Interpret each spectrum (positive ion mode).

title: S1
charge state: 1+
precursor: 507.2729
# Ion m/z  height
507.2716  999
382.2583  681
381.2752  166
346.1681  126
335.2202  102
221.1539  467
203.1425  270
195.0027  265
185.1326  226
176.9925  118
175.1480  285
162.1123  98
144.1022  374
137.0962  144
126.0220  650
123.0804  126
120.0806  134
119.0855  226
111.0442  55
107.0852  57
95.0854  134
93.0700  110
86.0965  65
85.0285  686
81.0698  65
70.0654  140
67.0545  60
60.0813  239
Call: Ion C23H43N2O8S+, likely [M+H]+ of C23H42N2O8S; structure open. Confidence 0.76. tR 3.7 min.
Peak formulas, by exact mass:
  m/z 60.0813 C3H10N+
  m/z 67.0545 C5H7+
  m/z 70.0654 C4H8N+
  m/z 81.0698 C6H9+
  m/z 85.0285 C4H5O2+
  m/z 86.0965 C5H12N+
  m/z 93.0700 C7H9+
  m/z 95.0854 C7H11+
  m/z 107.0852 C8H11+
  m/z 111.0442 C6H7O2+
  m/z 119.0855 C9H11+
  m/z 120.0806 C8H10N+
  m/z 123.0804 C8H11O+
  m/z 126.0220 C2H8NO3S+
  m/z 137.0962 C9H13O+
  m/z 144.1022 C7H14NO2+
  m/z 162.1123 C7H16NO3+
  m/z 175.1480 C13H19+
  m/z 185.1326 C14H17+
  m/z 203.1425 C14H19O+
  m/z 221.1539 C14H21O2+
  m/z 346.1681 C16H28NO5S+
  m/z 381.2752 C21H37N2O4+
  m/z 382.2583 C21H36NO5+
  m/z 507.2716 precursor
Structure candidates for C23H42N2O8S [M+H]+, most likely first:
  11% C[N+](C)(C)CC(CC(=O)[O-])OC(=O)CCCCCCCC=CCCCC(=O)NCCS(=O)(=O)O (in silico)
  89% not listed

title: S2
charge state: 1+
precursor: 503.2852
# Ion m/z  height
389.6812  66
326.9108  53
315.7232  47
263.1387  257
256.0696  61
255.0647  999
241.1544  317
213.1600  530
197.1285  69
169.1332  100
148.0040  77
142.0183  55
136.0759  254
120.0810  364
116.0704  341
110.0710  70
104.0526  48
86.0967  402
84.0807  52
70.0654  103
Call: Ion C26H39N4O6+, likely [M+H]+ of C26H38N4O6; structure open. This scan alone may not settle the call. Confidence 0.87. tR 3.7 min.
Peak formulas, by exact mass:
  m/z 70.0654 C4H8N+
  m/z 84.0807 C5H10N+
  m/z 86.0967 C5H12N+
  m/z 110.0710 C5H8N3+
  m/z 116.0704 C5H10NO2+
  m/z 120.0810 C8H10N+
  m/z 136.0759 C8H10NO+
  m/z 169.1332 C9H17N2O+
  m/z 197.1285 C10H17N2O2+
  m/z 213.1600 C11H21N2O2+
  m/z 241.1544 C12H21N2O3+
  m/z 255.0647 C15H11O4+
  m/z 263.1387 C14H19N2O3+

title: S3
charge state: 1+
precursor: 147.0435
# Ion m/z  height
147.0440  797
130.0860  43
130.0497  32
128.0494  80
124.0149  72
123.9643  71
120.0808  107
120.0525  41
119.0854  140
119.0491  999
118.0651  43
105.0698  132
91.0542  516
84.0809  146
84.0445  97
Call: Precursor loses CO to 119.0491. By mass alone: 91.0542 C7H7+, 84.0809 C5H10N+, 84.0445 C4H6NO+. Often a marker: 91.0542 (benzyl or tropylium); isomers are possible. tR 3.7 min.

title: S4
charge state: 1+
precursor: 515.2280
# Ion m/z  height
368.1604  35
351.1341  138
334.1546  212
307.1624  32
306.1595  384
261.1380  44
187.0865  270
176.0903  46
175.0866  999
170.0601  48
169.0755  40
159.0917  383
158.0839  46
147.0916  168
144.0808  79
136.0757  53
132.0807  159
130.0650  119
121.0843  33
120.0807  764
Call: [M+H]+ of C29H30N4O5; probably NC(Cc1ccccc1)C(=O)NC(Cc1c[nH]c2ccccc12)C(=O)NC(Cc1ccc(O)cc1)C(=O)O or a near isomer. Likely class: Polypeptides. Confidence 0.78. tR 3.7 min.
Peak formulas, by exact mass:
  m/z 120.0807 C8H10N+
  m/z 130.0650 C9H8N+
  m/z 132.0807 C9H10N+
  m/z 136.0757 C8H10NO+
  m/z 144.0808 C10H10N+
  m/z 147.0916 C9H11N2+
  m/z 159.0917 C10H11N2+
  m/z 170.0601 C11H8NO+
  m/z 175.0866 C10H11N2O+
  m/z 187.0865 C11H11N2O+
  m/z 261.1380 C18H17N2+
  m/z 306.1595 C19H20N3O+
  m/z 334.1546 C20H20N3O2+
  m/z 351.1341 C20H19N2O4+
Structure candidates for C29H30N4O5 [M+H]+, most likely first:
  78% NC(Cc1ccccc1)C(=O)NC(Cc1c[nH]c2ccccc12)C(=O)NC(Cc1ccc(O)cc1)C(=O)O
  22% not listed

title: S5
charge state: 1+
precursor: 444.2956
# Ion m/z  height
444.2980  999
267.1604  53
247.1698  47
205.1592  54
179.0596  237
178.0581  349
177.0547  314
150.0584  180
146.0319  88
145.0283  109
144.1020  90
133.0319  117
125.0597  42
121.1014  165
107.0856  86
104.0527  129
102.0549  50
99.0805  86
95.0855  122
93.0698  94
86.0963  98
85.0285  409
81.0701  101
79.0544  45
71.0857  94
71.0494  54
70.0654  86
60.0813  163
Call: Ion C23H42NO7+, likely [M+H]+ of C23H41NO7; structure open. This scan alone may not settle the call. Confidence 0.87. tR 3.7 min.
Peak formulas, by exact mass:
  m/z 60.0813 C3H10N+
  m/z 70.0654 C4H8N+
  m/z 71.0494 C4H7O+
  m/z 71.0857 C5H11+
  m/z 79.0544 C6H7+
  m/z 81.0701 C6H9+
  m/z 85.0285 C4H5O2+
  m/z 86.0963 C5H12N+
  m/z 93.0698 C7H9+
  m/z 95.0855 C7H11+
  m/z 99.0805 C6H11O+
  m/z 102.0549 C4H8NO2+
  m/z 107.0856 C8H11+
  m/z 121.1014 C9H13+
  m/z 125.0597 C7H9O2+
  m/z 144.1020 C7H14NO2+
  m/z 145.0283 C9H5O2+
  m/z 177.0547 C10H9O3+
  m/z 205.1592 C14H21O+
  m/z 444.2980 precursor

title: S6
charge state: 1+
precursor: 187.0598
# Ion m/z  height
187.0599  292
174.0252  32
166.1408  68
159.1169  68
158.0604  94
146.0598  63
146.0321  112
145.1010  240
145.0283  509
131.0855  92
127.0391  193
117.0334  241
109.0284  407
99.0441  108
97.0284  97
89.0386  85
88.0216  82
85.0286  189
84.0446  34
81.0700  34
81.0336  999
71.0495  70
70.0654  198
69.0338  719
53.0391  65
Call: Precursor loses C2H4O2 to 127.0391. By mass alone: 127.0391 C6H7O3+, 109.0284 C6H5O2+, 99.0441 C5H7O2+, 97.0284 C5H5O2+, 85.0286 C4H5O2+, 81.0336 C5H5O+, 71.0495 C4H7O+, 69.0338 C4H5O+, 53.0391 C4H5+. tR 3.8 min.

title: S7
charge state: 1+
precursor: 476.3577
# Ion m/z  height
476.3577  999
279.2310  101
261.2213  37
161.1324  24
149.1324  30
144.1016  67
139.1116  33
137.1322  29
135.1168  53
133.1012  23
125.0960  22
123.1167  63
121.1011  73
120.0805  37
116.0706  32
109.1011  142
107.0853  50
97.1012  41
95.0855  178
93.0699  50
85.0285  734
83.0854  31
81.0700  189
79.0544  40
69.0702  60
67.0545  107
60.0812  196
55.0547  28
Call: A weak lead: CAR 18:0;O3, C25H49NO7, [M+H]+. Confidence 0.82. tR 3.8 min.
Peak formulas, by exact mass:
  m/z 60.0812 C3H10N+
  m/z 67.0545 C5H7+
  m/z 69.0702 C5H9+
  m/z 79.0544 C6H7+
  m/z 81.0700 C6H9+
  m/z 83.0854 C6H11+
  m/z 85.0285 C4H5O2+
  m/z 93.0699 C7H9+
  m/z 95.0855 C7H11+
  m/z 97.1012 C7H13+
  m/z 107.0853 C8H11+
  m/z 109.1011 C8H13+
  m/z 116.0706 C5H10NO2+
  m/z 120.0805 C8H10N+
  m/z 121.1011 C9H13+
  m/z 123.1167 C9H15+
  m/z 135.1168 C10H15+
  m/z 139.1116 C9H15O+
  m/z 144.1016 C7H14NO2+
  m/z 149.1324 C11H17+
  m/z 261.2213 C18H29O+
  m/z 476.3577 precursor

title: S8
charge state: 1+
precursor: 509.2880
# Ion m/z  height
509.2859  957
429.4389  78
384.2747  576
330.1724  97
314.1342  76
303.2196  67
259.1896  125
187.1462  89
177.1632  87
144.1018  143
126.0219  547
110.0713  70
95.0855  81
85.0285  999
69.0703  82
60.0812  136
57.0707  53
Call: By mass alone: 144.1018 C7H14NO2+, 110.0713 C5H8N3+, 95.0855 C7H11+, 85.0285 C4H5O2+, 69.0703 C5H9+, 60.0812 C3H10N+. Often a marker: 85.0285 (the acylcarnitine marker); isomers are possible. tR 3.9 min.

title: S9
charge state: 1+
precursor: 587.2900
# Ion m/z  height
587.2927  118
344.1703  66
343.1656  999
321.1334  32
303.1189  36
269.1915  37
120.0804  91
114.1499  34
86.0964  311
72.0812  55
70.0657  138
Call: By mass alone: 120.0804 C8H10N+, 86.0964 C5H12N+, 72.0812 C4H10N+, 70.0657 C4H8N+. Often a marker: 86.0964 (leucine or isoleucine immonium); isomers are possible. tR 3.9 min.

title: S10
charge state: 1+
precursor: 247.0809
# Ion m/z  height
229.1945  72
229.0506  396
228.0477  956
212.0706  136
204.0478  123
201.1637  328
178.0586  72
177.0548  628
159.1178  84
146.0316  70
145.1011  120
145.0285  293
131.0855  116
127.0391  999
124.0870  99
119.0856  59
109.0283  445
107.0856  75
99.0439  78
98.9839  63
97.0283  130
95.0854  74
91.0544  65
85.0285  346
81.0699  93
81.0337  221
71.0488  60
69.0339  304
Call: Ion formula probably C10H15O7+. tR 3.9 min.

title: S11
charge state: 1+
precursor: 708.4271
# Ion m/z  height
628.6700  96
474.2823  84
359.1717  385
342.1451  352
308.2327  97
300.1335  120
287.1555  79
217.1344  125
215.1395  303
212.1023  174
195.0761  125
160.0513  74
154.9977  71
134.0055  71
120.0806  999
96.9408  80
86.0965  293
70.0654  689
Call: By mass alone: 120.0806 C8H10N+, 86.0965 C5H12N+, 70.0654 C4H8N+. Often a marker: 120.0806 (phenylalanine immonium), 86.0965 (leucine or isoleucine immonium), 70.0654 (proline immonium); isomers are possible. tR 3.9 min.

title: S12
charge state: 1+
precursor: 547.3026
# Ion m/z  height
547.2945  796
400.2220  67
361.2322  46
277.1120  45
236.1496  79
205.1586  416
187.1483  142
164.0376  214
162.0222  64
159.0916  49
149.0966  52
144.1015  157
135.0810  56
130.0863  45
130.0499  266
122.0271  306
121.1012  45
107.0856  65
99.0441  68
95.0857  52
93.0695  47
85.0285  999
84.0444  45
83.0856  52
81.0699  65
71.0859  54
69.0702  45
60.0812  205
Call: By mass alone: 149.0966 C10H13O+, 144.1015 C7H14NO2+, 135.0810 C9H11O+, 130.0499 C5H8NO3+, 107.0856 C8H11+, 99.0441 C5H7O2+, 95.0857 C7H11+, 85.0285 C4H5O2+, 83.0856 C6H11+, 81.0699 C6H9+, 71.0859 C5H11+, 60.0812 C3H10N+. Often a marker: 85.0285 (the acylcarnitine marker); isomers are possible. tR 3.9 min.

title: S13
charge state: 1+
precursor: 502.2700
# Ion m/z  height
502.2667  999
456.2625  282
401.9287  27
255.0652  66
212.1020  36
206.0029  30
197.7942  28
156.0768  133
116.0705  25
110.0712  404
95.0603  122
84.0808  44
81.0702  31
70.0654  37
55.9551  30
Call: By mass alone: 156.0768 C6H10N3O2+, 116.0705 C5H10NO2+, 110.0712 C5H8N3+, 95.0603 C5H7N2+, 84.0808 C5H10N+, 81.0702 C6H9+, 70.0654 C4H8N+. Often a marker: 110.0712 (histidine immonium); isomers are possible. tR 3.9 min.

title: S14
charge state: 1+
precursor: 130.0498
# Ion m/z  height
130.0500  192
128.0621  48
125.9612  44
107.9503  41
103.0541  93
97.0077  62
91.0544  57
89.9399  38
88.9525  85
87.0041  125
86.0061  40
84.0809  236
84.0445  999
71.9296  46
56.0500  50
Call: Ion C5H8NO3+, likely [M+H]+ of C5H7NO3; structure open. Likely class: Carboxylic acids and derivatives. Confidence 0.81. tR 4.0 min.
Peak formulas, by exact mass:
  m/z 56.0500 C3H6N+
  m/z 84.0445 C4H6NO+
  m/z 130.0500 precursor
Structure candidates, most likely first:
  34% Pyroglutamic acid, O=C1CCC(C(=O)O)N1 as [M+H]+
  9% glutamic acid, NC(CCC(=O)O)C(=O)O as [M+H-H2O]+
  57% not listed

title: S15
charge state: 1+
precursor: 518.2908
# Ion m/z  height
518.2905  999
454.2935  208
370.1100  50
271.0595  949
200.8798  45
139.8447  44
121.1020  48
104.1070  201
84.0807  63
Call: Formula candidates: C32H40NO5+ 0.18. By mass alone: 104.1070 C5H14NO+, 84.0807 C5H10N+. Often a marker: 104.1070 (choline); isomers are possible. tR 4.0 min.

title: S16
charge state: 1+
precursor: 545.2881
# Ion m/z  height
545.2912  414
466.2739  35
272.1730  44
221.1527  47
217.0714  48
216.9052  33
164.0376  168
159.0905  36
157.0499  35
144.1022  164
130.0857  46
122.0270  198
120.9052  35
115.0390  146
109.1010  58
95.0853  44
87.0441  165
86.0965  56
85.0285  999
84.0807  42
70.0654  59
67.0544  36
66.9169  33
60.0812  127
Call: Formula candidates: C26H45N2O8S+ 0.20. By mass alone: 144.1022 C7H14NO2+, 115.0390 C5H7O3+, 109.1010 C8H13+, 87.0441 C4H7O2+, 86.0965 C5H12N+, 85.0285 C4H5O2+, 70.0654 C4H8N+, 60.0812 C3H10N+. Often a marker: 85.0285 (the acylcarnitine marker); isomers are possible. tR 4.1 min.

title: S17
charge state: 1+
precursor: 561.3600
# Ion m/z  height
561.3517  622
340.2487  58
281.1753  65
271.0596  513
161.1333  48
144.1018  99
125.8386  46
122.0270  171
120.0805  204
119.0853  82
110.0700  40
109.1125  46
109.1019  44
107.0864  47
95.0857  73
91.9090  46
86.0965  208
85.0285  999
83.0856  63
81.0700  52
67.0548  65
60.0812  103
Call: By mass alone: 144.1018 C7H14NO2+, 120.0805 C8H10N+, 119.0853 C9H11+, 95.0857 C7H11+, 86.0965 C5H12N+, 85.0285 C4H5O2+, 83.0856 C6H11+, 81.0700 C6H9+, 67.0548 C5H7+, 60.0812 C3H10N+. Often a marker: 120.0805 (phenylalanine immonium), 86.0965 (leucine or isoleucine immonium), 85.0285 (the acylcarnitine marker); isomers are possible. tR 4.1 min.

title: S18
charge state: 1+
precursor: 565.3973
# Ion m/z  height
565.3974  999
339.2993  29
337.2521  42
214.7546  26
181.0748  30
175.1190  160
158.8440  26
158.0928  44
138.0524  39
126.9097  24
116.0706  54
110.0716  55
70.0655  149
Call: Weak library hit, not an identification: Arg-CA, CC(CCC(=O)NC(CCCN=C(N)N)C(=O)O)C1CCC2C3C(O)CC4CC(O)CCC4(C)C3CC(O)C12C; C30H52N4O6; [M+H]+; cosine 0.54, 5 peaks. By mass alone: 116.0706 C5H10NO2+, 70.0655 C4H8N+. Often a marker: 70.0655 (proline immonium); isomers are possible. tR 4.1 min.

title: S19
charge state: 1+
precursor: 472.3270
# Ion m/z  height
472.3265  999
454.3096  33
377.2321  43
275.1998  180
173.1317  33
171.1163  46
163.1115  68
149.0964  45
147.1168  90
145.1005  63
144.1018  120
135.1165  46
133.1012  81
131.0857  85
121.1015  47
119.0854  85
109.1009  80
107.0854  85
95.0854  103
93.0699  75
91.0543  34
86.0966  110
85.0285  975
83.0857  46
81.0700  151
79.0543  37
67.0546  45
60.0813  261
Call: Ion C25H46NO7+, likely [M+H]+ of C25H45NO7; structure open. Confidence 0.96. tR 4.1 min.
Peak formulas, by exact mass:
  m/z 60.0813 C3H10N+
  m/z 67.0546 C5H7+
  m/z 81.0700 C6H9+
  m/z 83.0857 C6H11+
  m/z 85.0285 C4H5O2+
  m/z 86.0966 C5H12N+
  m/z 93.0699 C7H9+
  m/z 95.0854 C7H11+
  m/z 107.0854 C8H11+
  m/z 109.1009 C8H13+
  m/z 119.0854 C9H11+
  m/z 121.1015 C9H13+
  m/z 131.0857 C10H11+
  m/z 133.1012 C10H13+
  m/z 135.1165 C10H15+
  m/z 144.1018 C7H14NO2+
  m/z 145.1005 C11H13+
  m/z 147.1168 C11H15+
  m/z 149.0964 C10H13O+
  m/z 163.1115 C11H15O+
  m/z 171.1163 C13H15+
  m/z 377.2321 C22H33O5+
  m/z 472.3265 precursor

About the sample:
Organism or sample type: Mus musculus
MS platform: Q Exactive
Treatment: MV
Sleep: ad libitum
Time: necropsy
Method: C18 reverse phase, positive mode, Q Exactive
Material: stool
Extract: methanol-water (1:1)
Latitude and longitude as deposited: 42.06 N, 87.67 W
Strain: C57BL/6N
Title: ONR Primary - Stool
Repository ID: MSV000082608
